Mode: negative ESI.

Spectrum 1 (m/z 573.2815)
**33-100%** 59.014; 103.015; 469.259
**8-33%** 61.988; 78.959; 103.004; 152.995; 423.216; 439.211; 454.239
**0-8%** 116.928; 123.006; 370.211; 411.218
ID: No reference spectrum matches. Formula: undetermined. Low-mass fragments fit 103.004 C3H3O4-, 59.014 C2H3O2-. Collision energy 27.5.

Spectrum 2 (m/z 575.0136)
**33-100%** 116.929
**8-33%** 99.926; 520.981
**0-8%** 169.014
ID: Likely inorganic or metal-containing ion. Estimated probability 0.65. Collision energy 27.5.

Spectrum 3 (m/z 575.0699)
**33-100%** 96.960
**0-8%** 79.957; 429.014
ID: Likely inorganic or metal-containing ion. Estimated probability 0.80. Collision energy 27.5.

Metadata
Organism listed for the study: Ardisia japonica
Mass spectrometer: Q Exactive
Title: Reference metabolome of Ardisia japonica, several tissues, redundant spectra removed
